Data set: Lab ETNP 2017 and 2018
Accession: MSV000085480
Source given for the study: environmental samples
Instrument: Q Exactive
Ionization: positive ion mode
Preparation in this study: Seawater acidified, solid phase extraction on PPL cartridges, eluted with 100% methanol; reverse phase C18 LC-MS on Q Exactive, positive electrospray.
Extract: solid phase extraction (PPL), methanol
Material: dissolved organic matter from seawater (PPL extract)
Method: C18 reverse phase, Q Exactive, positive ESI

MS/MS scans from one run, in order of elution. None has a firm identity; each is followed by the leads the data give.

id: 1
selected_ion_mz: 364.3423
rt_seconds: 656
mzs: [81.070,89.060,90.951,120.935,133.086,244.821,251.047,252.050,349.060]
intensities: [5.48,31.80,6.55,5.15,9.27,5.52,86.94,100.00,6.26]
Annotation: Tentative composition C20H46NO4+.

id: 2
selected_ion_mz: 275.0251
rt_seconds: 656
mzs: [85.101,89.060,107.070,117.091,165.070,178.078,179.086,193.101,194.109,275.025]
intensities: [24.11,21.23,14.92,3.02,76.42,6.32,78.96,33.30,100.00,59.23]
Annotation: No confident formula. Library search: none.

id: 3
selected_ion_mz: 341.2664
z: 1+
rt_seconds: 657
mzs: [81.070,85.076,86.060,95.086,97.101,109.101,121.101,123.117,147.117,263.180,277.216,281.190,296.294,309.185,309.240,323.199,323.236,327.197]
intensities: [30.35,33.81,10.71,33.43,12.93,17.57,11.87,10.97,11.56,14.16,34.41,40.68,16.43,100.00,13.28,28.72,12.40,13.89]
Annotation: Composition C18H38NaO4+; not identified further. This ion alone may not settle the call.

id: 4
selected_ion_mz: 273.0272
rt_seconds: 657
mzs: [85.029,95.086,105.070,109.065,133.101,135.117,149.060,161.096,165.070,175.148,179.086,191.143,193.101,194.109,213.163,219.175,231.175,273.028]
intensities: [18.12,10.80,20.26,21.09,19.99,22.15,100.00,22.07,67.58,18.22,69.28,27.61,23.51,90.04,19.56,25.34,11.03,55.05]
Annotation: Tentative composition C15H14Br+. This scan alone may not settle the call.

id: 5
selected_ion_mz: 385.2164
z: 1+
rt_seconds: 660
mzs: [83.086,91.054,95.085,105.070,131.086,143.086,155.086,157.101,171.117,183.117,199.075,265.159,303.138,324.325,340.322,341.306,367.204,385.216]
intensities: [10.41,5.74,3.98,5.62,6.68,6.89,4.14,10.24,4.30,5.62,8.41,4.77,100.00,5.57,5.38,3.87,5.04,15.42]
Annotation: Formula candidates: C27H29O2+ 0.65; C19H33N2O4S+ 0.34. If C27H29O2+: fragments: 303.138 C21H19O2+, 265.159 C19H21O+, 199.075 C13H11O2+, 183.117 C14H15+, 171.117 C13H15+, 157.101 C12H13+, 155.086 C12H11+, 143.086 C11H11+, 131.086 C10H11+, 105.070 C8H9+, 91.054 C7H7+, 83.086 C6H11+. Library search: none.

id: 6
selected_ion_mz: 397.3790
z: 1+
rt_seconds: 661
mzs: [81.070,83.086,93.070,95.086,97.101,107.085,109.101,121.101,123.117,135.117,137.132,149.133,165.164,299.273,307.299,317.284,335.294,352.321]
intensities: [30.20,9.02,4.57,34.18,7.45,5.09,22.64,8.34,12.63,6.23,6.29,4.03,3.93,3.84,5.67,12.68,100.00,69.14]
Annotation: Precursor loses C2H7N to 352.321. Small ions: 137.132 C10H17+, 135.117 C10H15+, 123.117 C9H15+, 121.101 C9H13+, 109.101 C8H13+, 107.085 C8H11+, 97.101 C7H13+, 95.086 C7H11+, 83.086 C6H11+, 81.070 C6H9+. Formula candidates: C24H49N2O2+ 0.17. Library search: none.

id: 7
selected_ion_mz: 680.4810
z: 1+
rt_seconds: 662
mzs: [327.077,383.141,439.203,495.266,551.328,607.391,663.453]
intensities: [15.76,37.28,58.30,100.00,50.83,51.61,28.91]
ion: ["C18H16O4P+","C22H24O4P+","C26H32O4P+","C30H40O4P+","C34H48O4P+","C38H56O4P+","C42H64O4P+"]
Annotation: Likely Tris(2,4-di-tert-butylphenyl)phosphate, CC(C)(C)c1ccc(OP(=O)(Oc2ccc(C(C)(C)C)cc2C(C)(C)C)Oc2ccc(C(C)(C)C)cc2C(C)(C)C)c(C(C)(C)C)c1 (C42H63O4P, [M+NH4]+). Likely class: Organic phosphoric acids and derivatives. (p = 0.84).
Chance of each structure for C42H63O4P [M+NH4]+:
  Tris(2,4-di-tert-butylphenyl)phosphate, CC(C)(C)c1ccc(OP(=O)(Oc2ccc(C(C)(C)C)cc2C(C)(C)C)Oc2ccc(C(C)(C)C)cc2C(C)(C)C)c(C(C)(C)C)c1, p=84%
  something else, p=16%

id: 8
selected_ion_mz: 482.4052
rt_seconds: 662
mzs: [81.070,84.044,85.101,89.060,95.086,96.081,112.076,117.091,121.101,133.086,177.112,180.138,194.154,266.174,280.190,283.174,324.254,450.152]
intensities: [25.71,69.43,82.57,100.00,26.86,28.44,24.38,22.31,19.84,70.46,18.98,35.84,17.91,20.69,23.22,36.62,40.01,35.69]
ion: ["C6H9+",null,"C6H13+",null,"C7H11+",null,null,"C6H13O2+","C9H13+",null,null,"C11H18NO+","C12H20NO+",null,null,"C12H27O7+",null,null]
Annotation: Composition C25H56NO7+; not identified further. This scan alone may not settle the call. (p = 0.94)
